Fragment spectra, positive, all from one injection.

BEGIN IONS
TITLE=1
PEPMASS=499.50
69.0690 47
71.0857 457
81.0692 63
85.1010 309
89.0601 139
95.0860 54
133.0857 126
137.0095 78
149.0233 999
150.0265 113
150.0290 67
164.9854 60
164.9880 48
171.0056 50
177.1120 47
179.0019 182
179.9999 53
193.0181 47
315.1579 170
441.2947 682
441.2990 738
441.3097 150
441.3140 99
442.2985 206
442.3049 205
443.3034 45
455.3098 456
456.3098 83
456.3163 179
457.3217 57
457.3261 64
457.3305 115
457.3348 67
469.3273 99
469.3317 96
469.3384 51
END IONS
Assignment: Fragments with one fitting formula: 95.0860 C7H11+, 89.0601 C4H9O2+, 85.1010 C6H13+, 71.0857 C5H11+. Retention 885 s.

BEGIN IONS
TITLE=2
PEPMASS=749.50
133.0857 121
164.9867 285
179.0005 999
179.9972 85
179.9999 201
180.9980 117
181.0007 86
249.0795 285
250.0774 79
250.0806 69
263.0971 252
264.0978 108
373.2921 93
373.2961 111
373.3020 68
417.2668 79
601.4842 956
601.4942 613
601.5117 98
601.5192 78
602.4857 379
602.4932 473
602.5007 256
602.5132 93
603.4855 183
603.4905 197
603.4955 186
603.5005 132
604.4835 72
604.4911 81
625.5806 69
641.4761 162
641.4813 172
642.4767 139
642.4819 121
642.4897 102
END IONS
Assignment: No confident match or formula. Retention 885 s.

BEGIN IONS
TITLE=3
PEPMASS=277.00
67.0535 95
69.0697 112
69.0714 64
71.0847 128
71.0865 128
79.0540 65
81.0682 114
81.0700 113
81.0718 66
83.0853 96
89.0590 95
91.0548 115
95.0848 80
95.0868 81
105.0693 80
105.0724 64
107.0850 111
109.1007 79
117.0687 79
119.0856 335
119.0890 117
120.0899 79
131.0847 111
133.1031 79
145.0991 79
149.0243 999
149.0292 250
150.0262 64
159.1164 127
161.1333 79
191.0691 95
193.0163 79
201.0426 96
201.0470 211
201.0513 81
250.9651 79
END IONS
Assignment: Fragments with one fitting formula: 91.0548 C7H7+, 79.0540 C6H7+, 69.0697 C5H9+. Retention 886 s.

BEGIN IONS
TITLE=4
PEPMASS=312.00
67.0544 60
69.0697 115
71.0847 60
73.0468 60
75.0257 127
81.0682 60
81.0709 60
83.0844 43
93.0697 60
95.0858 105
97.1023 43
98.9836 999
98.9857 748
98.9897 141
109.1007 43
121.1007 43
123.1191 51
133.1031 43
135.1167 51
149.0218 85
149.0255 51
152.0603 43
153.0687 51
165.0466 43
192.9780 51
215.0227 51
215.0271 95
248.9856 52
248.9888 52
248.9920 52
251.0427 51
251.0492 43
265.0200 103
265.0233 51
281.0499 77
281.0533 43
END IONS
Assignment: Fragments with one fitting formula: 95.0858 C7H11+, 93.0697 C7H9+, 69.0697 C5H9+, 67.0544 C5H7+. Retention 886 s.

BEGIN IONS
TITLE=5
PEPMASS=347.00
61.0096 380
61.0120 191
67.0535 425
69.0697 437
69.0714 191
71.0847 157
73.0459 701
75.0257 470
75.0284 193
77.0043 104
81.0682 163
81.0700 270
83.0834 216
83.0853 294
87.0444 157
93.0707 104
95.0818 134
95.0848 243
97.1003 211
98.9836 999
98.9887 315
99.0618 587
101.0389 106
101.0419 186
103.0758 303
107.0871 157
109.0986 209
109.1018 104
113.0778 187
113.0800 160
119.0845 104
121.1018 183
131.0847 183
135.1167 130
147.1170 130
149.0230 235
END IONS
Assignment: Fragments with one fitting formula: 149.0230 C8H5O3+, 135.1167 C10H15+, 103.0758 C5H11O2+, 101.0389 C8H5+, 87.0444 C4H7O2+, 83.0853 C6H11+, 81.0700 C6H9+, 69.0697 C5H9+. Possible markers: 149.0230 (phthalate). Retention 886 s.

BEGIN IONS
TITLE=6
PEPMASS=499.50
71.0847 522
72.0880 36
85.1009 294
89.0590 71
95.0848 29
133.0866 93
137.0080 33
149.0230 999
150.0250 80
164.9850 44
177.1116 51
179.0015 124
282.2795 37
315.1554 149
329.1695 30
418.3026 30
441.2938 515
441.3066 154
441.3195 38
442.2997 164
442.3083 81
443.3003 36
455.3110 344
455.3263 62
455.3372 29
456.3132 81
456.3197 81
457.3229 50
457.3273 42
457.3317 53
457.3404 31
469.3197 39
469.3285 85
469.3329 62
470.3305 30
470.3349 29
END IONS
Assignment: Fragments with one fitting formula: 149.0230 C8H5O3+, 85.1009 C6H13+. Possible markers: 149.0230 (phthalate). Retention 886 s.

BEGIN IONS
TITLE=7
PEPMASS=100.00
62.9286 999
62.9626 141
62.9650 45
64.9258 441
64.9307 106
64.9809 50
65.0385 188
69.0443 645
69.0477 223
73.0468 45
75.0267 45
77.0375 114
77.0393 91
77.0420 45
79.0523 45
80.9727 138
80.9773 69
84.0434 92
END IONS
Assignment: No annotation. Retention 886 s.

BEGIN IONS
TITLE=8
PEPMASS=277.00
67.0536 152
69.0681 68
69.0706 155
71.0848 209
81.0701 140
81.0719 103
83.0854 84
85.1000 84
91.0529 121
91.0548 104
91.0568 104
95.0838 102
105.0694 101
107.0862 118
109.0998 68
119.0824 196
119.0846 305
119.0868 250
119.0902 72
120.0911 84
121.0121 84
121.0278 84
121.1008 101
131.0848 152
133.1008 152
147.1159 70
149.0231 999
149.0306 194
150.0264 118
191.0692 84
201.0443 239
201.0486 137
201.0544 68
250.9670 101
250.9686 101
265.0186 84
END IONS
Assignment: Fragments with one fitting formula: 149.0231 C8H5O3+. Possible markers: 149.0231 (phthalate). Retention 886 s.

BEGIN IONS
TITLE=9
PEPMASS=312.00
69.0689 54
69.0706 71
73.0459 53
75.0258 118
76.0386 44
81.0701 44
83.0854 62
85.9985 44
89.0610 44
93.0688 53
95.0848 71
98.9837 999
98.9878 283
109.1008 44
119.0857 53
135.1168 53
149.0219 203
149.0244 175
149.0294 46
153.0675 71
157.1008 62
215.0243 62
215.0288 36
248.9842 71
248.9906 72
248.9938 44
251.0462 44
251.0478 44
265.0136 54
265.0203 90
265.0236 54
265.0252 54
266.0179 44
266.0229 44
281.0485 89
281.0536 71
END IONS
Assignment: Fragments with one fitting formula: 83.0854 C6H11+. Retention 886 s.

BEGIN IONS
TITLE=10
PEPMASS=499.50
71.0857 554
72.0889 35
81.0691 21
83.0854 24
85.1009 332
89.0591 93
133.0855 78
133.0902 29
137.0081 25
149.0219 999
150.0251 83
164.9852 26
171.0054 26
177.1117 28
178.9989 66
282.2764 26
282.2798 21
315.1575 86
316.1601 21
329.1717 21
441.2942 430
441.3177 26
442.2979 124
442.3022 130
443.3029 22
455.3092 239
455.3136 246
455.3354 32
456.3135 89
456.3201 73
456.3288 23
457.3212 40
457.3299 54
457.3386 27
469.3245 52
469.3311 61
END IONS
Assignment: Fragments with one fitting formula: 85.1009 C6H13+, 71.0857 C5H11+. Retention 886 s.

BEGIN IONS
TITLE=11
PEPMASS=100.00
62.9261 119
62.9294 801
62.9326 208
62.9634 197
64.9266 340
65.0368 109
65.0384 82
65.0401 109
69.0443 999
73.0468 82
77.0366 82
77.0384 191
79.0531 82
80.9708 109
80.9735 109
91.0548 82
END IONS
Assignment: No confident match or formula. Retention 886 s.

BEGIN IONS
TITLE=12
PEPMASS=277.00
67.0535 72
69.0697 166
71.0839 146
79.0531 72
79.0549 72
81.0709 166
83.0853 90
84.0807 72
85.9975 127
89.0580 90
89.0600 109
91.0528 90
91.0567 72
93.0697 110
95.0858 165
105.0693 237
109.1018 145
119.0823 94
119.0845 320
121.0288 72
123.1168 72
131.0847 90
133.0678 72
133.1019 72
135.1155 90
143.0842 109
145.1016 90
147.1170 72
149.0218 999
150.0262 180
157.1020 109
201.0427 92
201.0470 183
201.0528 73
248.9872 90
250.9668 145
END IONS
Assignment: Fragments with one fitting formula: 93.0697 C7H9+, 69.0697 C5H9+. Retention 886 s.

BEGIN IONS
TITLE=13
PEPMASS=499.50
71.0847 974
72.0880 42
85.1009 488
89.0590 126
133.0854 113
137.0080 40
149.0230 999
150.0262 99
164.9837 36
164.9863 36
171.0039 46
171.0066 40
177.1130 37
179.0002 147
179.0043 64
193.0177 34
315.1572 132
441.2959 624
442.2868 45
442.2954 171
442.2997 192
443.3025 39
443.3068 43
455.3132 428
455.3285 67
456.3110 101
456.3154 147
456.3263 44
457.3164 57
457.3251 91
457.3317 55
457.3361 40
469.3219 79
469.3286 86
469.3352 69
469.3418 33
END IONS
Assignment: Fragments with one fitting formula: 149.0230 C8H5O3+, 85.1009 C6H13+. Possible markers: 149.0230 (phthalate). Retention 887 s.

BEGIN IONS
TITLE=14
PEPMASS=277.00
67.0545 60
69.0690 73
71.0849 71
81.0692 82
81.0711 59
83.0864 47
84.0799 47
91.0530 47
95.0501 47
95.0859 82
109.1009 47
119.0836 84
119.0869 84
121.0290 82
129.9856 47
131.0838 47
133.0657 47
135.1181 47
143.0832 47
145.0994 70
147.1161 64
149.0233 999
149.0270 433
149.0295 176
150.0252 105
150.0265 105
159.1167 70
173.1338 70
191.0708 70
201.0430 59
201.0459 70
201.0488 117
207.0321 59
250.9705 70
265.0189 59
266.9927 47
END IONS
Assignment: Fragments with one fitting formula: 67.0545 C5H7+. Retention 887 s.

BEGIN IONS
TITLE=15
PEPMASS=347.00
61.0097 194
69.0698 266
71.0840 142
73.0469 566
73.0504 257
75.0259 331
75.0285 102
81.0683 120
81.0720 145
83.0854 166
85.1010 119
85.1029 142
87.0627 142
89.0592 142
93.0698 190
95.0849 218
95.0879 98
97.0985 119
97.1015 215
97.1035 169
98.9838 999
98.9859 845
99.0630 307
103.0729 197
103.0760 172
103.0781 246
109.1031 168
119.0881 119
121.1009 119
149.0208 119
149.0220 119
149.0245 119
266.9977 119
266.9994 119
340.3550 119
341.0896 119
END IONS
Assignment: Fragments with one fitting formula: 121.1009 C9H13+, 97.1015 C7H13+, 93.0698 C7H9+, 85.1010 C6H13+, 83.0854 C6H11+, 69.0698 C5H9+. Retention 887 s.

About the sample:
Study organism: Water
Material: drinking water passive sampler extract
Method: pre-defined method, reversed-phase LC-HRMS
